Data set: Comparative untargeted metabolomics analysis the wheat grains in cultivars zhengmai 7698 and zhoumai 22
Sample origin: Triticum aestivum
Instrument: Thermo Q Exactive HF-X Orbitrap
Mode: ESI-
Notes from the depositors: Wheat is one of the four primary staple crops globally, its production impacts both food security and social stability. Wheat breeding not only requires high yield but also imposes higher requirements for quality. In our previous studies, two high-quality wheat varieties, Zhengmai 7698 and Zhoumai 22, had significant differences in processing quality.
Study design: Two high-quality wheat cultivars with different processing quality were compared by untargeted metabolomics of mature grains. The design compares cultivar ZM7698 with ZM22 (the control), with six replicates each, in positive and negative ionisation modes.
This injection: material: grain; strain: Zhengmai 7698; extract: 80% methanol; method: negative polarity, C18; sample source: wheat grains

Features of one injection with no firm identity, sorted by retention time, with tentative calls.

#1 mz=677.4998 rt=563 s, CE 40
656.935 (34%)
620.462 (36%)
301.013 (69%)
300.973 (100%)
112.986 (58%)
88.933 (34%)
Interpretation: Best ion formula, uncertain: C40H69O8-. Some main peaks are unassigned, so the spectrum may be mixed.

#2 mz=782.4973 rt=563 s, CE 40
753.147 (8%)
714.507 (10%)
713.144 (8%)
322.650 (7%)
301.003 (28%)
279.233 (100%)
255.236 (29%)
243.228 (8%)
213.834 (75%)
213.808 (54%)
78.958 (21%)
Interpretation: Best ion formula, uncertain: C42H73NO10P-. Some main peaks are unassigned, so the spectrum may be mixed.

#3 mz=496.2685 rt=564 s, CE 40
496.268 (22%) (C22H43NO9P- (precursor))
409.236 (51%)
330.301 (2%)
306.683 (2%)
300.977 (9%)
240.235 (2%)
171.006 (2%)
152.995 (100%) (C3H6O5P-)
152.975 (2%)
150.981 (2%)
112.985 (2%)
96.969 (3%)
78.958 (39%) (O3P-)
Interpretation: Probably LPS 16:0, C22H44NO9P, as [M-H]-.

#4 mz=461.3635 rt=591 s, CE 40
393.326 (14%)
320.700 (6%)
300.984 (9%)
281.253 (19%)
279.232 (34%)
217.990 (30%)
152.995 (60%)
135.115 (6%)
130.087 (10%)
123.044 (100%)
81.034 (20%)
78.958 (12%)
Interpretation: No confident formula. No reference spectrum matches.

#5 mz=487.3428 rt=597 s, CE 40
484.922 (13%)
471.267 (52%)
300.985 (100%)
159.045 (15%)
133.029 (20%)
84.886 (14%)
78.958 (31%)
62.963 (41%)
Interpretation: Best ion formula, uncertain: C30H47O5-. The spectrum may be mixed.

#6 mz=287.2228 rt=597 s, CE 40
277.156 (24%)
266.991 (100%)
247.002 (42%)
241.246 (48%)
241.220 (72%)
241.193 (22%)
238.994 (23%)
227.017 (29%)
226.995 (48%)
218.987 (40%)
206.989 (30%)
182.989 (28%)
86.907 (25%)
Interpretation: Best ion formula, uncertain: C16H31O4-. This ion alone may not settle the call. Some main peaks are unassigned, so the spectrum may be mixed.

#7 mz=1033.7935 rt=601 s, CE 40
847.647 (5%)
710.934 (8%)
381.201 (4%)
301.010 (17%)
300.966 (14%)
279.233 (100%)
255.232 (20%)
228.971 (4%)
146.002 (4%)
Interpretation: Best ion formula, uncertain: C61H109O12-.

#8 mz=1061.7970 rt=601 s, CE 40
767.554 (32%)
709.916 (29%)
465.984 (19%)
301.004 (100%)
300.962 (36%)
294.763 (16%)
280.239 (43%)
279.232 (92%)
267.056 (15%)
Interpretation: Best ion formula, uncertain: C62H111NO10P-. What was isolated is the M+1 isotope of that ion.

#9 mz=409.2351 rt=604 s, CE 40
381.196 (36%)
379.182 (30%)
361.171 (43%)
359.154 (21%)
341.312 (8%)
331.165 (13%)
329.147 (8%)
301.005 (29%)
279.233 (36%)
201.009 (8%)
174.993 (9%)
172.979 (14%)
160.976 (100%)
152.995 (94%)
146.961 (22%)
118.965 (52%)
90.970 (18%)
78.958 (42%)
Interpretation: Ion formula C19H38O7P-; adduct and structure open. The spectrum may be mixed.

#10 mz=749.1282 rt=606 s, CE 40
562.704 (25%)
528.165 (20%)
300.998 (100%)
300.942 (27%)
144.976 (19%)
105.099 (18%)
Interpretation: Formula candidates: C36H30O16P- (score 0.31, explains 72%). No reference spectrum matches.

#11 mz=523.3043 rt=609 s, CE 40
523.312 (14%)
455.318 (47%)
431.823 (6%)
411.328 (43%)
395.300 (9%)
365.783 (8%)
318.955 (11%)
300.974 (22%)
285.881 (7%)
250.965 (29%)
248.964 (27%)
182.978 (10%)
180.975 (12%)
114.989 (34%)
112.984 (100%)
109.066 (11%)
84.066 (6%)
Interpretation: Best ion formula, uncertain: C30H44NaO6-. This ion alone may not settle the call. The spectrum may be mixed.

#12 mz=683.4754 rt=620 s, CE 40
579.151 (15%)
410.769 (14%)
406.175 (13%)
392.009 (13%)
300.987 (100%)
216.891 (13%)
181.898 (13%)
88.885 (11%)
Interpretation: Formula candidates: C37H68N2O7P- (score 0.09, explains 28%). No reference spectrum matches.

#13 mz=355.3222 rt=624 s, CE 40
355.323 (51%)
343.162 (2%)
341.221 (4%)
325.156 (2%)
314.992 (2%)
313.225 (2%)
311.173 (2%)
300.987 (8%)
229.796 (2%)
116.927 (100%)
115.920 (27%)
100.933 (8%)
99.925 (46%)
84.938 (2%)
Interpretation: Best ion formula, uncertain: C22H43O3-. The spectrum may be mixed.

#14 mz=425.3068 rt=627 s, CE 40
425.308 (32%)
301.004 (7%)
270.758 (2%)
245.245 (2%)
214.981 (20%)
214.955 (8%)
174.855 (2%)
165.055 (100%) (C9H9O3-)
159.126 (2%)
137.060 (20%) (C8H9O2-)
137.049 (4%)
112.985 (3%)
Interpretation: Best ion formula, uncertain: C28H41O3-. This ion alone may not settle the call.

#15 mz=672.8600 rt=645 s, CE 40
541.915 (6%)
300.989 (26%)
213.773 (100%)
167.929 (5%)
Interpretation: Reads as inorganic or metal-containing ion.

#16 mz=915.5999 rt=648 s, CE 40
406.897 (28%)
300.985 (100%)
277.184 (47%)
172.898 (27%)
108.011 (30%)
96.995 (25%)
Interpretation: Best ion formula, uncertain: C56H83O10-. Some main peaks are unassigned, so the spectrum may be mixed.

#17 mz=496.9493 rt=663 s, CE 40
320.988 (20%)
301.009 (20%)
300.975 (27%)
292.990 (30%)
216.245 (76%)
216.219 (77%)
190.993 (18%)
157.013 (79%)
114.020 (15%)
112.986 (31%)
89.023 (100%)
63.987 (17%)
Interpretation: No confident formula. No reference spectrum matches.

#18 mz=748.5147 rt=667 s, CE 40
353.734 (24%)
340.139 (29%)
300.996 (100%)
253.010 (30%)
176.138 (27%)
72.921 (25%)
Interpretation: Best ion formula, uncertain: C40H75ClNO9-. This ion alone may not settle the call.

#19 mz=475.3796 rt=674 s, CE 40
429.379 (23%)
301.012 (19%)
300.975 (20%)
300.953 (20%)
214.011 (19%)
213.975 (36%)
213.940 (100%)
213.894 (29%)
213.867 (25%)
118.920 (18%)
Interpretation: Best ion formula, uncertain: C30H51O4-. Some main peaks are unassigned, so the spectrum may be mixed.

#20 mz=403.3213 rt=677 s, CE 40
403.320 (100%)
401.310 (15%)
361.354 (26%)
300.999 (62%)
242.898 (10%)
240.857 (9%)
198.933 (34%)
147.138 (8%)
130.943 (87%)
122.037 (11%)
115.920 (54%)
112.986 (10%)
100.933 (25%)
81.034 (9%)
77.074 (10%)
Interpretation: No confident formula. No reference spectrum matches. The spectrum may be mixed.

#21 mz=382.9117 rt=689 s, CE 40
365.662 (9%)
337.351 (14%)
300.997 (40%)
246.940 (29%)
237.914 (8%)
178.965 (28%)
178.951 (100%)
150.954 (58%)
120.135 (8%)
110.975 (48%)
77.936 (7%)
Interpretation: Reads as inorganic or metal-containing ion. The spectrum may be mixed.

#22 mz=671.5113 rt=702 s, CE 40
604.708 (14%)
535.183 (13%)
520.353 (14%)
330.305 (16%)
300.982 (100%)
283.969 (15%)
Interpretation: Reads as inorganic or metal-containing ion.

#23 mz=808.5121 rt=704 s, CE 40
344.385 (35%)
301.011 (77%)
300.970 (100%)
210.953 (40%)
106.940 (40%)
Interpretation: Best ion formula, uncertain: C42H76NNaO10P-. This ion alone may not settle the call.

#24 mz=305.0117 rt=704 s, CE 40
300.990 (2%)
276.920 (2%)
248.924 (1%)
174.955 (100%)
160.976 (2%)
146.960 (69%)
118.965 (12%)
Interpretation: Reads as inorganic or metal-containing ion. The spectrum may be mixed.

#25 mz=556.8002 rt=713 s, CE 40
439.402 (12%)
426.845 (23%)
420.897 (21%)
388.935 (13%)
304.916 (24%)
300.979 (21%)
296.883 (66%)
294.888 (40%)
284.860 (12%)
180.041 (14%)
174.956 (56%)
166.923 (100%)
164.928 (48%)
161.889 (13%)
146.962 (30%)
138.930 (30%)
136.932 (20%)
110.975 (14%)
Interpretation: Reads as inorganic or metal-containing ion.

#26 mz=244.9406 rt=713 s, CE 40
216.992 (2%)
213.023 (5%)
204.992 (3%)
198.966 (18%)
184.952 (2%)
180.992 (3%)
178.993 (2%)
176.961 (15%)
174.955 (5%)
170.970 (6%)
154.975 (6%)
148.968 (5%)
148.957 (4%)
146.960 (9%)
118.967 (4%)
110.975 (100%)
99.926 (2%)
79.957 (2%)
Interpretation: Reads as inorganic or metal-containing ion. The spectrum may be mixed.

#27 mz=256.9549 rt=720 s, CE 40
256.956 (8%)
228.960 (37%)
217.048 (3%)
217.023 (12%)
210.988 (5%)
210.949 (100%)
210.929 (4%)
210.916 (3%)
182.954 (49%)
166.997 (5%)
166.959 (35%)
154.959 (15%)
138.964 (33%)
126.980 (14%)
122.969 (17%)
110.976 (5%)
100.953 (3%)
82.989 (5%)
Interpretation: Reads as inorganic or metal-containing ion.
